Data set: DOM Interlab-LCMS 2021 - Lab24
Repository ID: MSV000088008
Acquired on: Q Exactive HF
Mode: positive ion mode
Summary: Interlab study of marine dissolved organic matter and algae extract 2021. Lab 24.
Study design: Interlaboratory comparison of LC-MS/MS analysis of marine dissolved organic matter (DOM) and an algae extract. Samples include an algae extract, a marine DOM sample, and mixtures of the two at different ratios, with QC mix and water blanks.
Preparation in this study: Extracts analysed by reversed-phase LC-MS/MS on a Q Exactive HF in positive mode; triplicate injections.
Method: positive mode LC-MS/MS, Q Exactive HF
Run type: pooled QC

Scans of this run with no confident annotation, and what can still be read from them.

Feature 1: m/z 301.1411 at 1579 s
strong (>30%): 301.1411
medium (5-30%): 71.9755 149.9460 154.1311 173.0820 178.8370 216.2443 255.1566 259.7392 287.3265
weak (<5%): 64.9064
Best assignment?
Composition C16H22NaO4+; not identified further. This ion alone may not settle the call.

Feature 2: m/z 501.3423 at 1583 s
strong (>30%): 159.0653 [C7H11O4+] 216.0568 381.3001 [C23H41O4+ (C4H8O4 lost)]
medium (5-30%): 60.9066 95.0855 [C7H11+] 127.0045 162.8919 167.9808 192.8813 265.2530 [C18H33O+] 303.3791 304.1684 319.8409
weak (<5%): 101.8672
Annotation?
Tentatively 2,3-diacetyloxypropyl 9-acetyloxyoctadecanoate, CCCCCCCCCC(CCCCCCCC(=O)OCC(COC(C)=O)OC(C)=O)OC(C)=O or a related isomer (C27H48O8, [M+H]+).
Ranked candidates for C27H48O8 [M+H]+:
- 25% 2,3-diacetyloxypropyl 12-acetyloxyoctadecanoate, CCCCCCC(CCCCCCCCCCC(=O)OCC(COC(C)=O)OC(C)=O)OC(C)=O
- 6% CCCCCCCC(CCCCCCCCCC(=O)OCC(COC(C)=O)OC(C)=O)OC(C)=O
- 5% 2,3-diacetyloxypropyl 3-acetyloxyoctadecanoate, CCCCCCCCCCCCCCCC(CC(=O)OCC(COC(C)=O)OC(C)=O)OC(C)=O
- 4% 2,3-diacetyloxypropyl 9-acetyloxyoctadecanoate, CCCCCCCCCC(CCCCCCCC(=O)OCC(COC(C)=O)OC(C)=O)OC(C)=O
- 60% none of these

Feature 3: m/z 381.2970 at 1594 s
strong (>30%): 381.2986 [C21H42NaO4+ precursor]
medium (5-30%): 69.0701 [C5H9+] 81.0700 [C6H9+] 83.0857 [C6H11+] 95.0857 [C7H11+] 97.1015 [C7H13+] 109.1015 [C8H13+] 135.1170 [C10H15+] 265.2530 [C18H33O+ (C3H9NaO3 lost)]
weak (<5%): 67.0545 [C5H7+] 119.0515 121.1015 [C9H13+] 183.2269 188.0522 237.2916 247.2413 [C18H31+ (C3H11NaO4 lost)] 304.1740 337.1527 337.7544 356.0649
Annotation?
Tentatively the lipid MG 18:0 (C21H42O4, [M+Na]+).

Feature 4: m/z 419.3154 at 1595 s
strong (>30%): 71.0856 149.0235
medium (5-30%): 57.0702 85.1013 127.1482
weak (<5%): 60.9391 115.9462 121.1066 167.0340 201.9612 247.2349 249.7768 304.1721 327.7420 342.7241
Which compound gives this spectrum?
Ranked ion formulas (unconfirmed): C26H43O4+, score 0.78. The first would be C26H42O4 as [M+H]+. If C26H43O4+: fragment formulas: 167.0340 C8H7O4+, 149.0235 C8H5O3+, 127.1482 C9H19+, 85.1013 C6H13+, 71.0856 C5H11+, 57.0702 C4H9+. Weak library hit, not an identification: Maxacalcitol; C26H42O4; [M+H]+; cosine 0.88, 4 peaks. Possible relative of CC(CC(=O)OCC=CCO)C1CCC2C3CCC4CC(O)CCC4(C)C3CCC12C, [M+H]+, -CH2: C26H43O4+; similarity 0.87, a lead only.

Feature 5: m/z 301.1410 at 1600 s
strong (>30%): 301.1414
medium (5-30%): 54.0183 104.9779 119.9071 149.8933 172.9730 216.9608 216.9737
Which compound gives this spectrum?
Tentative composition C16H22NaO4+. This ion alone may not settle the call.

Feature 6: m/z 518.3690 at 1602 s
strong (>30%): 159.0653 [C7H11O4+] 381.2999 [C23H41O4+ (C4H11NO4 lost)]
medium (5-30%): 117.0548 [C5H9O3+] 217.0647 217.0769 246.9282 265.2525 [C18H33O+] 304.1695
weak (<5%): 74.9975 170.0079 196.7634 360.2943
What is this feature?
Tentatively 2,3-diacetyloxypropyl 9-acetyloxyoctadecanoate, CCCCCCCCCC(CCCCCCCC(=O)OCC(COC(C)=O)OC(C)=O)OC(C)=O or a related isomer (C27H48O8, [M+NH4]+).
Ranked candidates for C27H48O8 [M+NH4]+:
- 30% 2,3-diacetyloxypropyl 12-acetyloxyoctadecanoate, CCCCCCC(CCCCCCCCCCC(=O)OCC(COC(C)=O)OC(C)=O)OC(C)=O
- 7% 1,3-diacetyloxypropan-2-yl 12-acetyloxyoctadecanoate, CCCCCCC(CCCCCCCCCCC(=O)OC(COC(C)=O)COC(C)=O)OC(C)=O
- 6% CCCCCCCC(CCCCCCCCCC(=O)OCC(COC(C)=O)OC(C)=O)OC(C)=O
- 4% 2,3-diacetyloxypropyl 9-acetyloxyoctadecanoate, CCCCCCCCCC(CCCCCCCC(=O)OCC(COC(C)=O)OC(C)=O)OC(C)=O
- 3% 1,3-diacetyloxypropan-2-yl 10-acetyloxyoctadecanoate, CCCCCCCCC(CCCCCCCCC(=O)OC(COC(C)=O)COC(C)=O)OC(C)=O
- 50% none of these

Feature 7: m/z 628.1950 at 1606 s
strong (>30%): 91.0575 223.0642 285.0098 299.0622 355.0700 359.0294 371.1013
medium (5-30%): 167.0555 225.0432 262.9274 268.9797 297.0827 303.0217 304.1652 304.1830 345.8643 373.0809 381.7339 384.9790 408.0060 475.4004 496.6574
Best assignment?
Reads as siloxane background ion.

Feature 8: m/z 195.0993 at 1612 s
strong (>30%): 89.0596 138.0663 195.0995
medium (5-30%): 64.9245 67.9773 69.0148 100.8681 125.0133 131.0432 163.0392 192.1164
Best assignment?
Low-mass fragments fit 138.0663 C6H8N3O+, 89.0596 C4H9O2+. Commonly read as 89.0596 (polyethylene glycol unit), though other structures fit.
